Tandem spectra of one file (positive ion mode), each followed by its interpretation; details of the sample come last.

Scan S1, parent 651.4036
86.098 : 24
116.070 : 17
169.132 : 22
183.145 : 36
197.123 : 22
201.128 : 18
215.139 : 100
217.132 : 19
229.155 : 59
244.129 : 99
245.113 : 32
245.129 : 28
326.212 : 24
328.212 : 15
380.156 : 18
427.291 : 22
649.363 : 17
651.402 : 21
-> By mass alone: 116.070 C5H10NO2+, 86.098 C5H12N+. Often a marker: 86.098 (leucine or isoleucine immonium); isomers are possible. RT 231 s.

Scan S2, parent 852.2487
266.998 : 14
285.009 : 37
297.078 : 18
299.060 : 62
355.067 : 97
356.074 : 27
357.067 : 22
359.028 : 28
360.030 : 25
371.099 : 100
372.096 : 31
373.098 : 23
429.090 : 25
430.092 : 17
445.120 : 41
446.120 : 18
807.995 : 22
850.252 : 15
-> Reads as siloxane background ion. (p = 0.95). RT 570 s.

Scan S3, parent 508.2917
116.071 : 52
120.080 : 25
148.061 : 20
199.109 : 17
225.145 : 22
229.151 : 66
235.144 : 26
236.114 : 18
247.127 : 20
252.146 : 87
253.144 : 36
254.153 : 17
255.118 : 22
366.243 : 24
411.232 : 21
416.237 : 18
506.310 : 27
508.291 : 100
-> By mass alone: 116.071 C5H10NO2+. RT 239 s.

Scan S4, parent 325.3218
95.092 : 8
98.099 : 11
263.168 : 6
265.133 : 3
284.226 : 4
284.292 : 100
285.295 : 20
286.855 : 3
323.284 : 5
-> Candidate ion formulas, none certain: C20H41N2O+ (32% of fragment height). RT 512 s.

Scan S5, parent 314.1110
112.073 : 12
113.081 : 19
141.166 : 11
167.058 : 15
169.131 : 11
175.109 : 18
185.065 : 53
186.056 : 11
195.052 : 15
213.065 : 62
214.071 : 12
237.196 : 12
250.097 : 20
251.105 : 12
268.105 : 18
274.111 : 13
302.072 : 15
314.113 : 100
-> C16H16N3O4+; most likely C16H15N3O4 as [M+H]+. No structure assigned. A better scan would help confirm this. (p = 0.75). RT 240 s.
Fragment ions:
m/z 314.113 C16H16N3O4+ precursor
m/z 268.105 C15H14N3O2+ (loss of CH2O2)
m/z 250.097 C15H12N3O+ (loss of CH2O2 + H2O)
m/z 213.065 C12H9N2O2+ (loss of C4H7NO2)
m/z 186.056 C11H8NO2+ (loss of C5H8N2O2)

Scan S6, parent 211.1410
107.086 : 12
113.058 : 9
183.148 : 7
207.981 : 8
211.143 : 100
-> Best ion formula, uncertain: C11H19N2O2+. A better scan would help confirm this. (p = 0.84). RT 566 s.
Candidates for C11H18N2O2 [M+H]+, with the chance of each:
Cyclo(proline-leucine), CC(C)CC1NC(=O)C2CCCN2C1=O 26%
something else 74%
Fragment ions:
m/z 211.143 C11H19N2O2+ precursor
m/z 183.148 C10H19N2O+ (loss of CO)
m/z 113.058 C6H9O2+ (loss of C5H10N2)
m/z 107.086 C8H11+ (loss of C3H8N2O2)

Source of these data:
Species: Staphylococcus epidermidis
Mass spectrometer: maXis
Preparation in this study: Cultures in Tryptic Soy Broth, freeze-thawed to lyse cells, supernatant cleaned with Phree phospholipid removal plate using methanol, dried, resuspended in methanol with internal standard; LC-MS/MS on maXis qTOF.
Extract: methanol
Material: bacterial culture supernatant extract
Medium: Tryptic Soy Broth
Setting: healthy human skin isolate
Study: Staphylococcus healthy skin isolates
